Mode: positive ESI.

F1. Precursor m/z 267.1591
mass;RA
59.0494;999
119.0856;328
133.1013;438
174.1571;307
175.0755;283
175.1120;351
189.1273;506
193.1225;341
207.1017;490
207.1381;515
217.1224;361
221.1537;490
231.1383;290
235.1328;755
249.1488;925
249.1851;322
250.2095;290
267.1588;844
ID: The ion is C15H23O4+. A better scan would help confirm this. Confidence 0.97. Observed at 1015 s.
Peak assignments: 59.0494 C3H7O+ | 119.0856 C9H11+ (loss of C6H12O4) | 133.1013 C10H13+ (loss of C5H10O4) | 175.1120 C12H15O+ (loss of C3H8O3) | 189.1273 C13H17O+ (loss of C2H6O3) | 193.1225 C12H17O2+ (loss of C3H6O2) | 207.1017 C12H15O3+ (loss of C3H8O) | 207.1381 C13H19O2+ (loss of C2H4O2) | 217.1224 C14H17O2+ (loss of CH6O2) | 221.1537 C14H21O2+ (loss of CH2O2) | 231.1383 C15H19O2+ (loss of 2 H2O) | 235.1328 C14H19O3+ (loss of CH4O) | 249.1488 C15H21O3+ (loss of H2O) | 267.1588 C15H23O4+ (precursor)

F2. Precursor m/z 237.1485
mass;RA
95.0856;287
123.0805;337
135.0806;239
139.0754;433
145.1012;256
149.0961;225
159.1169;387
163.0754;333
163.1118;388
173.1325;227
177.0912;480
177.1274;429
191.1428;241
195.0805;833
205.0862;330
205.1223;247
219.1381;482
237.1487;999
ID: The ion is C14H21O3+. Confidence 1.00. Observed at 999 s.
Peak assignments: 95.0856 C7H11+ (loss of C7H10O3) | 123.0805 C8H11O+ (loss of C6H10O2) | 135.0806 C9H11O+ (loss of C5H10O2) | 139.0754 C8H11O2+ (loss of C6H10O) | 145.1012 C11H13+ (loss of C3H8O3) | 149.0961 C10H13O+ (loss of C4H8O2) | 159.1169 C12H15+ (loss of C2H6O3) | 163.0754 C10H11O2+ (loss of C4H10O) | 163.1118 C11H15O+ (loss of C3H6O2) | 173.1325 C13H17+ (loss of CH2O2 + H2O) | 177.0912 C11H13O2+ (loss of C3H8O) | 177.1274 C12H17O+ (loss of C2H4O2) | 191.1428 C13H19O+ (loss of CH2O2) | 205.1223 C13H17O2+ (loss of CH4O) | 219.1381 C14H19O2+ (loss of H2O) | 237.1487 C14H21O3+ (precursor)

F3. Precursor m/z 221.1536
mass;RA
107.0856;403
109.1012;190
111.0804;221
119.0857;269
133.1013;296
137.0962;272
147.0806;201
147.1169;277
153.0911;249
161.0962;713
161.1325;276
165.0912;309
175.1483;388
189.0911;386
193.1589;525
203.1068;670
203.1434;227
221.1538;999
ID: Likely formula C14H20O2 ([M+H]+, ion C14H21O2+). Confidence 0.75. Observed at 1059 s.
Structure candidates for C14H20O2 [M+H]+, most likely first: 2,6-Di-tert-butyl-1,4-benzoquinone, CC(C)(C)C1=CC(=O)C=C(C(C)(C)C)C1=O 0.07 | 3,5-Di-tert-butyl-o-benzoquinone, CC(C)(C)C1=CC(=O)C(=O)C(C(C)(C)C)=C1 0.07 | CC(C)(C)C1=CC(=O)C(C(C)(C)C)=CC1=O 0.05 | none of these 0.81
Peak assignments: 107.0856 C8H11+ (loss of C6H10O2) | 109.1012 C8H13+ (loss of C6H8O2) | 111.0804 C7H11O+ (loss of C7H10O) | 119.0857 C9H11+ (loss of C5H10O2) | 133.1013 C10H13+ (loss of C4H8O2) | 137.0962 C9H13O+ (loss of C5H8O) | 147.0806 C10H11O+ (loss of C4H10O) | 147.1169 C11H15+ (loss of C3H6O2) | 153.0911 C9H13O2+ (loss of C5H8) | 161.0962 C11H13O+ (loss of C3H8O) | 161.1325 C12H17+ (loss of C2H4O2) | 165.0912 C10H13O2+ (loss of C4H8) | 175.1483 C13H19+ (loss of CH2O2) | 193.1589 C13H21O+ (loss of CO) | 203.1434 C14H19O+ (loss of H2O) | 221.1538 C14H21O2+ (precursor)

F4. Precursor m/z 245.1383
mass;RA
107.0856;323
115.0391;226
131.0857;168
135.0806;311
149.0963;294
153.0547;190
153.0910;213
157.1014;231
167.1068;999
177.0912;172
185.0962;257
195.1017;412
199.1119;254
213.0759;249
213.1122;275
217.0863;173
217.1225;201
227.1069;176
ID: Likely formula C12H20O5 ([M+H]+, ion C12H21O5+). Confidence 0.86. Observed at 866 s.
Peak assignments: 107.0856 C8H11+ (loss of C4H10O5) | 115.0391 C5H7O3+ (loss of C7H14O2) | 131.0857 C10H11+ (loss of C2H10O5) | 135.0806 C9H11O+ (loss of C3H10O4) | 149.0963 C10H13O+ (loss of C2H8O4) | 153.0910 C9H13O2+ (loss of C3H8O3) | 167.1068 C10H15O2+ (loss of C2H6O3) | 177.0912 C11H13O2+ (loss of CH8O3) | 195.1017 C11H15O3+ (loss of CH6O2) | 213.1122 C11H17O4+ (loss of CH4O)

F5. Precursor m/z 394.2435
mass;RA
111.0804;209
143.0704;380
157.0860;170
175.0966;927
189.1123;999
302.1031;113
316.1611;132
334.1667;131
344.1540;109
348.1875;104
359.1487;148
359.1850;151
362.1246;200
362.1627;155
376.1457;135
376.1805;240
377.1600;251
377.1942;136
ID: Tentative composition C18H36NO8+. Confidence 0.82. Observed at 931 s.
Peak assignments: 111.0804 C7H11O+ | 143.0704 C7H11O3+ | 157.0860 C8H13O3+ | 175.0966 C8H15O4+ | 189.1123 C9H17O4+

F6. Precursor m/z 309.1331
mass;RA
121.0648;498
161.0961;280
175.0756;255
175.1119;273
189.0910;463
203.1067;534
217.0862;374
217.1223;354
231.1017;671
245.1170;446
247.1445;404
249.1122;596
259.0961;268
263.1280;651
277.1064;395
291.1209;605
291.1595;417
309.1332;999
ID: Likely formula C16H20O6 ([M+H]+, ion C16H21O6+). Confidence 0.82. Observed at 863 s.
Peak assignments: 121.0648 C8H9O+ (loss of C8H12O5) | 161.0961 C11H13O+ (loss of C5H8O5) | 175.0756 C11H11O2+ (loss of C5H10O4) | 175.1119 C12H15O+ (loss of C4H6O5) | 189.0910 C12H13O2+ (loss of C4H8O4) | 203.1067 C13H15O2+ (loss of C3H6O4) | 217.0862 C13H13O3+ (loss of C3H8O3) | 217.1223 C14H17O2+ (loss of C2H4O4) | 231.1017 C14H15O3+ (loss of C2H6O3) | 245.1170 C15H17O3+ (loss of CH2O2 + H2O) | 249.1122 C14H17O4+ (loss of C2H4O2) | 259.0961 C15H15O4+ (loss of CH6O2) | 263.1280 C15H19O4+ (loss of CH2O2) | 277.1064 C15H17O5+ (loss of CH4O) | 309.1332 C16H21O6+ (precursor)

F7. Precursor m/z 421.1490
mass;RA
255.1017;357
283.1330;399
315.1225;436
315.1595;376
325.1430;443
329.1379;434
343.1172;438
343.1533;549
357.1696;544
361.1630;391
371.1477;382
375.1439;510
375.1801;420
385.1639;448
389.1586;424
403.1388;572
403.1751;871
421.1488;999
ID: Tentative composition C21H25O9+. The call may need more than this one scan. Confidence 0.54. Observed at 876 s.
Peak assignments: 255.1017 C16H15O3+ (loss of C5H10O6) | 283.1330 C18H19O3+ (loss of C3H6O6) | 315.1225 C18H19O5+ (loss of C3H6O4) | 315.1595 C19H23O4+ (loss of C2H2O5) | 325.1430 C20H21O4+ (loss of CH4O5) | 329.1379 C19H21O5+ (loss of C2H4O4) | 343.1172 C19H19O6+ (loss of C2H6O3) | 343.1533 C20H23O5+ (loss of CH2O4) | 375.1439 C20H23O7+ (loss of CH2O2) | 403.1388 C21H23O8+ (loss of H2O) | 421.1488 C21H25O9+ (precursor)

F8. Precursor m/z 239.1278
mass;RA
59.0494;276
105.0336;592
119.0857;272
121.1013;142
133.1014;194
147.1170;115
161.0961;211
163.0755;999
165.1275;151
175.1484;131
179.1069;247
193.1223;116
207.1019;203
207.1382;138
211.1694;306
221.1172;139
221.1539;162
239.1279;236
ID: Likely formula C13H18O4 ([M+H]+, ion C13H19O4+). Confidence 0.89. Observed at 981 s.
Peak assignments: 59.0494 C3H7O+ (loss of C10H12O3) | 105.0336 C7H5O+ (loss of C6H14O3) | 119.0857 C9H11+ (loss of C4H8O4) | 121.1013 C9H13+ (loss of C4H6O4) | 133.1014 C10H13+ (loss of C3H6O4) | 147.1170 C11H15+ (loss of C2H4O4) | 161.0961 C11H13O+ (loss of C2H6O3) | 163.0755 C10H11O2+ (loss of C3H8O2) | 165.1275 C11H17O+ (loss of C2H2O3) | 179.1069 C11H15O2+ (loss of C2H4O2) | 193.1223 C12H17O2+ (loss of CH2O2) | 207.1019 C12H15O3+ (loss of CH4O) | 221.1172 C13H17O3+ (loss of H2O) | 239.1279 C13H19O4+ (precursor)

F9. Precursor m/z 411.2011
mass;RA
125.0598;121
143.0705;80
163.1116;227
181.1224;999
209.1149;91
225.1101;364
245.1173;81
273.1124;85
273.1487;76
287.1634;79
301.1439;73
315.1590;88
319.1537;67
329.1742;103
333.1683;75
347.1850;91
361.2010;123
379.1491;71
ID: Tentative composition C21H31O8+. This ion alone may not settle the call. Confidence 0.75. Observed at 1018 s.
Peak assignments: 125.0598 C7H9O2+ | 143.0705 C7H11O3+ | 163.1116 C11H15O+ | 181.1224 C11H17O2+ | 245.1173 C15H17O3+ (loss of C6H14O5) | 273.1487 C17H21O3+ (loss of C4H10O5) | 301.1439 C18H21O4+ (loss of C3H10O4) | 315.1590 C19H23O4+ (loss of C2H8O4) | 319.1537 C18H23O5+ (loss of C3H8O3) | 329.1742 C20H25O4+ (loss of CH6O4) | 347.1850 C20H27O5+ (loss of CH2O2 + H2O)

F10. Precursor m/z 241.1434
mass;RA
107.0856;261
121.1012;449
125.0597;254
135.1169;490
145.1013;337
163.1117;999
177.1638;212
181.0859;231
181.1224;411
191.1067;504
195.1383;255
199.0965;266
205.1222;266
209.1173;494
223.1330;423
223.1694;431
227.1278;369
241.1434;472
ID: The ion is C13H21O4+. A better scan would help confirm this. Confidence 0.98. Observed at 1046 s.
Peak assignments: 107.0856 C8H11+ (loss of C5H10O4) | 121.1012 C9H13+ (loss of C4H8O4) | 125.0597 C7H9O2+ (loss of C6H12O2) | 135.1169 C10H15+ (loss of C3H6O4) | 145.1013 C11H13+ (loss of C2H8O4) | 163.1117 C11H15O+ (loss of C2H6O3) | 181.0859 C10H13O3+ (loss of C3H8O) | 181.1224 C11H17O2+ (loss of C2H4O2) | 191.1067 C12H15O2+ (loss of CH6O2) | 195.1383 C12H19O2+ (loss of CH2O2) | 199.0965 C10H15O4+ (loss of C3H6) | 205.1222 C13H17O2+ (loss of 2 H2O) | 209.1173 C12H17O3+ (loss of CH4O) | 223.1330 C13H19O3+ (loss of H2O) | 227.1278 C12H19O4+ (loss of CH2) | 241.1434 C13H21O4+ (precursor)

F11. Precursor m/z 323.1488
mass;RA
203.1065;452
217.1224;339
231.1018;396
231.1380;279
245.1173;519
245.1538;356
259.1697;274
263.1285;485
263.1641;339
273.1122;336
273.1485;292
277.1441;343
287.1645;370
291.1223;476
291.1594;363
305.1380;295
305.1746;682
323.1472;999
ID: Likely formula C17H22O6 ([M+H]+, ion C17H23O6+). Confidence 0.86. Observed at 993 s.
Peak assignments: 203.1065 C13H15O2+ (loss of C4H8O4) | 217.1224 C14H17O2+ (loss of C3H6O4) | 231.1018 C14H15O3+ (loss of C3H8O3) | 231.1380 C15H19O2+ (loss of C2H4O4) | 245.1173 C15H17O3+ (loss of C2H6O3) | 245.1538 C16H21O2+ (loss of CH2O4) | 263.1285 C15H19O4+ (loss of C2H4O2) | 273.1122 C16H17O4+ (loss of CH6O2) | 277.1441 C16H21O4+ (loss of CH2O2) | 291.1223 C16H19O5+ (loss of CH4O) | 305.1380 C17H21O5+ (loss of H2O) | 323.1472 C17H23O6+ (precursor)

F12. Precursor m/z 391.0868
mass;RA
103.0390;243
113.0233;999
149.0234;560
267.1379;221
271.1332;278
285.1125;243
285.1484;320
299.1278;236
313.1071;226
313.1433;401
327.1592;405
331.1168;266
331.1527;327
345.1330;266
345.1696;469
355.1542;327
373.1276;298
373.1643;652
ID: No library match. No formula scored well. Low-mass fragments fit 113.0233 C5H5O3+, 103.0390 C4H7O3+. Observed at 881 s.

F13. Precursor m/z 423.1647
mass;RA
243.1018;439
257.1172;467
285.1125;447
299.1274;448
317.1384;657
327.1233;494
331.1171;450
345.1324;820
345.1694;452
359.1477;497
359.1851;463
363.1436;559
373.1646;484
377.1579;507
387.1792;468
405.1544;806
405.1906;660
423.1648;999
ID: Likely formula C21H26O9 ([M+H]+, ion C21H27O9+). Confidence 0.87. Observed at 901 s.
Peak assignments: 243.1018 C15H15O3+ (loss of C6H12O6) | 257.1172 C16H17O3+ (loss of C5H10O6) | 285.1125 C17H17O4+ (loss of C4H10O5) | 299.1274 C18H19O4+ (loss of C3H8O5) | 317.1384 C18H21O5+ (loss of C3H6O4) | 327.1233 C19H19O5+ (loss of C2H8O4) | 331.1171 C18H19O6+ (loss of C3H8O3) | 345.1694 C20H25O5+ (loss of CH2O4) | 363.1436 C19H23O7+ (loss of C2H4O2) | 405.1544 C21H25O8+ (loss of H2O) | 423.1648 C21H27O9+ (precursor)

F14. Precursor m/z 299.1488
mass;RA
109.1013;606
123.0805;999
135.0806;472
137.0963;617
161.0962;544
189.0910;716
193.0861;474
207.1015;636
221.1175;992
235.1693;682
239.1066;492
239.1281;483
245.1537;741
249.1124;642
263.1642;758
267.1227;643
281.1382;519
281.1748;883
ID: Likely formula C15H22O6 ([M+H]+, ion C15H23O6+). Confidence 0.86. Observed at 934 s.
Peak assignments: 109.1013 C8H13+ (loss of C7H10O6) | 123.0805 C8H11O+ (loss of C7H12O5) | 135.0806 C9H11O+ (loss of C6H12O5) | 137.0963 C9H13O+ (loss of C6H10O5) | 161.0962 C11H13O+ (loss of C4H10O5) | 189.0910 C12H13O2+ (loss of C3H10O4) | 193.0861 C11H13O3+ (loss of C4H10O3) | 207.1015 C12H15O3+ (loss of C3H8O3) | 221.1175 C13H17O3+ (loss of C2H6O3) | 239.1281 C13H19O4+ (loss of C2H4O2) | 249.1124 C14H17O4+ (loss of CH6O2) | 267.1227 C14H19O5+ (loss of CH4O) | 281.1382 C15H21O5+ (loss of H2O)

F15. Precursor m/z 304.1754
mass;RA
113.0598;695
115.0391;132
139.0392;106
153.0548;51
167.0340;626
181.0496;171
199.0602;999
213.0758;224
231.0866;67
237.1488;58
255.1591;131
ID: The ion is C14H26NO6+. Likely class: Carboxylic acids and derivatives. Confidence 0.96. Observed at 1052 s.
Peak assignments: 113.0598 C6H9O2+ (loss of C8H17NO4) | 115.0391 C5H7O3+ (loss of C9H19NO3) | 139.0392 C7H7O3+ (loss of C7H19NO3) | 153.0548 C8H9O3+ (loss of C6H17NO3) | 167.0340 C8H7O4+ (loss of C6H19NO2) | 231.0866 C10H15O6+ (loss of C4H11N)

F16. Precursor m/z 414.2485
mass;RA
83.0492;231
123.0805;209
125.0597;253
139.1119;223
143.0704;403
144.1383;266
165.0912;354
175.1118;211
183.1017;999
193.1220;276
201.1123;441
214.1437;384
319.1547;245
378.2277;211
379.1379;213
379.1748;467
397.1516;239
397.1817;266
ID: Likely formula C21H35NO7 ([M+H]+, ion C21H36NO7+). Confidence 0.83. Observed at 910 s.
Peak assignments: 83.0492 C5H7O+ | 123.0805 C8H11O+ | 125.0597 C7H9O2+ | 139.1119 C9H15O+ | 143.0704 C7H11O3+ | 144.1383 C8H18NO+ | 165.0912 C10H13O2+ | 175.1118 C12H15O+ | 183.1017 C10H15O3+ | 193.1220 C12H17O2+ | 201.1123 C10H17O4+ | 214.1437 C11H20NO3+ | 319.1547 C18H23O5+ (loss of C3H13NO2) | 378.2277 C21H32NO5+ (loss of 2 H2O)

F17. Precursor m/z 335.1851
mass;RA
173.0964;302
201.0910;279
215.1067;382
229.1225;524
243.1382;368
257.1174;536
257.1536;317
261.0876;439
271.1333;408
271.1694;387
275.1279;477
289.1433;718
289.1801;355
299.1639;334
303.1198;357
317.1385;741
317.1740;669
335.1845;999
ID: The ion is C19H27O5+. Confidence 1.00. Observed at 940 s.
Peak assignments: 173.0964 C12H13O+ (loss of C7H14O4) | 201.0910 C13H13O2+ (loss of C6H14O3) | 215.1067 C14H15O2+ (loss of C5H12O3) | 229.1225 C15H17O2+ (loss of C4H10O3) | 243.1382 C16H19O2+ (loss of C3H8O3) | 257.1174 C16H17O3+ (loss of C3H10O2) | 257.1536 C17H21O2+ (loss of C2H6O3) | 271.1333 C17H19O3+ (loss of C2H8O2) | 271.1694 C18H23O2+ (loss of CH2O2 + H2O) | 275.1279 C16H19O4+ (loss of C3H8O) | 289.1433 C17H21O4+ (loss of C2H6O) | 289.1801 C18H25O3+ (loss of CH2O2) | 299.1639 C19H23O3+ (loss of 2 H2O) | 317.1740 C19H25O4+ (loss of H2O) | 335.1845 C19H27O5+ (precursor)

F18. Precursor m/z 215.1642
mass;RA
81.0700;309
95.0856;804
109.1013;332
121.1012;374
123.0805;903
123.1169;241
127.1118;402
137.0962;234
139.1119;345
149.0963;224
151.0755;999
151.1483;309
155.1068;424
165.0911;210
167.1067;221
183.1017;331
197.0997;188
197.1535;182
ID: Likely formula C12H22O3 ([M+H]+, ion C12H23O3+). Confidence 0.94. Observed at 1044 s.
Peak assignments: 81.0700 C6H9+ (loss of C6H14O3) | 95.0856 C7H11+ (loss of C5H12O3) | 109.1013 C8H13+ (loss of C4H10O3) | 121.1012 C9H13+ (loss of C3H10O3) | 123.1169 C9H15+ (loss of C3H8O3) | 127.1118 C8H15O+ (loss of C4H8O2) | 137.0962 C9H13O+ (loss of C3H10O2) | 139.1119 C9H15O+ (loss of C3H8O2) | 149.0963 C10H13O+ (loss of C2H10O2) | 151.1483 C11H19+ (loss of CH2O2 + H2O) | 155.1068 C9H15O2+ (loss of C3H8O) | 167.1067 C10H15O2+ (loss of C2H8O) | 197.1535 C12H21O2+ (loss of H2O)

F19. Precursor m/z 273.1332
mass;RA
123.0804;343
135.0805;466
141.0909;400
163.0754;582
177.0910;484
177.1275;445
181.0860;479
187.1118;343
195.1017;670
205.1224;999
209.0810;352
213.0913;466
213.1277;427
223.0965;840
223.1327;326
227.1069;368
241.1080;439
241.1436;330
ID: Likely formula C13H20O6 ([M+H]+, ion C13H21O6+). Confidence 0.86. Observed at 880 s.
Peak assignments: 123.0804 C8H11O+ (loss of C5H10O5) | 135.0805 C9H11O+ (loss of C4H10O5) | 141.0909 C8H13O2+ (loss of C5H8O4) | 163.0754 C10H11O2+ (loss of C3H10O4) | 177.0910 C11H13O2+ (loss of C2H8O4) | 177.1275 C12H17O+ (loss of CH4O5) | 181.0860 C10H13O3+ (loss of C3H8O3) | 195.1017 C11H15O3+ (loss of C2H6O3) | 209.0810 C11H13O4+ (loss of C2H8O2) | 223.0965 C12H15O4+ (loss of CH6O2) | 241.1080 C12H17O5+ (loss of CH4O)

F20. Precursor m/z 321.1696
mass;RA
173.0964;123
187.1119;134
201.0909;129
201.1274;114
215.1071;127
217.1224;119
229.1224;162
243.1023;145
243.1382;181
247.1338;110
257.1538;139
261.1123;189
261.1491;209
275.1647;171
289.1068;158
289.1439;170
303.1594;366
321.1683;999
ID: Tentative composition C18H25O5+. A better scan would help confirm this. Confidence 0.78. Observed at 999 s.
Peak assignments: 173.0964 C12H13O+ (loss of C6H12O4) | 187.1119 C13H15O+ (loss of C5H10O4) | 201.0909 C13H13O2+ (loss of C5H12O3) | 201.1274 C14H17O+ (loss of C4H8O4) | 215.1071 C14H15O2+ (loss of C4H10O3) | 217.1224 C14H17O2+ (loss of C4H8O3) | 229.1224 C15H17O2+ (loss of C3H8O3) | 243.1023 C15H15O3+ (loss of C3H10O2) | 243.1382 C16H19O2+ (loss of C2H6O3) | 247.1338 C15H19O3+ (loss of C3H6O2) | 257.1538 C17H21O2+ (loss of CH2O2 + H2O) | 261.1123 C15H17O4+ (loss of C3H8O) | 261.1491 C16H21O3+ (loss of C2H4O2) | 275.1647 C17H23O3+ (loss of CH2O2) | 289.1439 C17H21O4+ (loss of CH4O) | 303.1594 C18H23O4+ (loss of H2O) | 321.1683 C18H25O5+ (precursor)

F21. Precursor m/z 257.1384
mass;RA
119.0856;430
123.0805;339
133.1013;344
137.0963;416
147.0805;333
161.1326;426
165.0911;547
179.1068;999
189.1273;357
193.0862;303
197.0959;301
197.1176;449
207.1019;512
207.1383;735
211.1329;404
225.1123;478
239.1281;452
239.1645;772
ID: Likely formula C13H20O5 ([M+H]+, ion C13H21O5+). Confidence 0.82. Observed at 945 s.
Peak assignments: 119.0856 C9H11+ (loss of C4H10O5) | 123.0805 C8H11O+ (loss of C5H10O4) | 133.1013 C10H13+ (loss of C3H8O5) | 137.0963 C9H13O+ (loss of C4H8O4) | 147.0805 C10H11O+ (loss of C3H10O4) | 161.1326 C12H17+ (loss of CH4O5) | 165.0911 C10H13O2+ (loss of C3H8O3) | 179.1068 C11H15O2+ (loss of C2H6O3) | 193.0862 C11H13O3+ (loss of C2H8O2) | 197.1176 C11H17O3+ (loss of C2H4O2) | 207.1019 C12H15O3+ (loss of CH6O2) | 211.1329 C12H19O3+ (loss of CH2O2) | 225.1123 C12H17O4+ (loss of CH4O) | 239.1281 C13H19O4+ (loss of H2O)

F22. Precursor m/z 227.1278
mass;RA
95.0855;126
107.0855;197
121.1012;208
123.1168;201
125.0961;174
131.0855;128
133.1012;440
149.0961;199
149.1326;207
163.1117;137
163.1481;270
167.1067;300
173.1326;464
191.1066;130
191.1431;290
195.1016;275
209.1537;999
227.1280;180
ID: Likely formula C12H18O4 ([M+H]+, ion C12H19O4+). Confidence 0.70. Observed at 1006 s.
Peak assignments: 95.0855 C7H11+ (loss of C5H8O4) | 107.0855 C8H11+ (loss of C4H8O4) | 121.1012 C9H13+ (loss of C3H6O4) | 123.1168 C9H15+ (loss of C3H4O4) | 125.0961 C8H13O+ (loss of C4H6O3) | 131.0855 C10H11+ (loss of C2H8O4) | 133.1012 C10H13+ (loss of C2H6O4) | 149.0961 C10H13O+ (loss of C2H6O3) | 149.1326 C11H17+ (loss of CH2O4) | 163.1117 C11H15O+ (loss of CH2O2 + H2O) | 167.1067 C10H15O2+ (loss of C2H4O2) | 191.1066 C12H15O2+ (loss of 2 H2O) | 195.1016 C11H15O3+ (loss of CH4O) | 227.1280 C12H19O4+ (precursor)

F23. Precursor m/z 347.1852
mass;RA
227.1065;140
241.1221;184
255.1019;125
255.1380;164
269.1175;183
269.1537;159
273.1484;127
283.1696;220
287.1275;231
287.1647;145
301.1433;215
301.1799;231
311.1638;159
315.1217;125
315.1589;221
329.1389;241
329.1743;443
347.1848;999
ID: Likely formula C20H26O5 ([M+H]+, ion C20H27O5+). Confidence 0.71. Observed at 973 s.
Peak assignments: 227.1065 C15H15O2+ (loss of C5H12O3) | 241.1221 C16H17O2+ (loss of C4H10O3) | 255.1380 C17H19O2+ (loss of C3H8O3) | 269.1175 C17H17O3+ (loss of C3H10O2) | 269.1537 C18H21O2+ (loss of C2H6O3) | 273.1484 C17H21O3+ (loss of C3H6O2) | 283.1696 C19H23O2+ (loss of CH2O2 + H2O) | 287.1275 C17H19O4+ (loss of C3H8O) | 287.1647 C18H23O3+ (loss of C2H4O2) | 301.1433 C18H21O4+ (loss of C2H6O) | 301.1799 C19H25O3+ (loss of CH2O2) | 311.1638 C20H23O3+ (loss of 2 H2O) | 315.1589 C19H23O4+ (loss of CH4O) | 329.1743 C20H25O4+ (loss of H2O) | 347.1848 C20H27O5+ (precursor)

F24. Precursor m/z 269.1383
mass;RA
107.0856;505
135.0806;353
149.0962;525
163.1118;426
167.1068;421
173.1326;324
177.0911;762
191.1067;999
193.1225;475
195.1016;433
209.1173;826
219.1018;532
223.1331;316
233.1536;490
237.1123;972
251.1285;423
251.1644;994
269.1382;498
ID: Likely formula C14H20O5 ([M+H]+, ion C14H21O5+). Confidence 0.88. Observed at 935 s.
Peak assignments: 107.0856 C8H11+ (loss of C6H10O5) | 135.0806 C9H11O+ (loss of C5H10O4) | 149.0962 C10H13O+ (loss of C4H8O4) | 163.1118 C11H15O+ (loss of C3H6O4) | 167.1068 C10H15O2+ (loss of C4H6O3) | 173.1326 C13H17+ (loss of CH4O5) | 177.0911 C11H13O2+ (loss of C3H8O3) | 191.1067 C12H15O2+ (loss of C2H6O3) | 193.1225 C12H17O2+ (loss of C2H4O3) | 195.1016 C11H15O3+ (loss of C3H6O2) | 209.1173 C12H17O3+ (loss of C2H4O2) | 219.1018 C13H15O3+ (loss of CH6O2) | 223.1331 C13H19O3+ (loss of CH2O2) | 237.1123 C13H17O4+ (loss of CH4O) | 251.1285 C14H19O4+ (loss of H2O) | 269.1382 C14H21O5+ (precursor)

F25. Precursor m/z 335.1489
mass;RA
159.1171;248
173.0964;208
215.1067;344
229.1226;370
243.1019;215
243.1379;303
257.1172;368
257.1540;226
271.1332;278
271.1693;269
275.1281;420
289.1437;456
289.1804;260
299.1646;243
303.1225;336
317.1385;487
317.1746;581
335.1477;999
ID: The ion is C18H23O6+. Confidence 0.99. Observed at 950 s.
Peak assignments: 159.1171 C12H15+ (loss of C6H8O6) | 173.0964 C12H13O+ (loss of C6H10O5) | 215.1067 C14H15O2+ (loss of C4H8O4) | 229.1226 C15H17O2+ (loss of C3H6O4) | 243.1019 C15H15O3+ (loss of C3H8O3) | 243.1379 C16H19O2+ (loss of C2H4O4) | 257.1172 C16H17O3+ (loss of C2H6O3) | 257.1540 C17H21O2+ (loss of CH2O4) | 271.1332 C17H19O3+ (loss of CH2O2 + H2O) | 275.1281 C16H19O4+ (loss of C2H4O2) | 289.1437 C17H21O4+ (loss of CH2O2) | 303.1225 C17H19O5+ (loss of CH4O) | 317.1385 C18H21O5+ (loss of H2O) | 335.1477 C18H23O6+ (precursor)

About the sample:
Source given for the study: environmental samples
Method: laboratory 24
Material: algae extract 5% in marine DOM
Extract: PPL solid-phase extraction
Dataset: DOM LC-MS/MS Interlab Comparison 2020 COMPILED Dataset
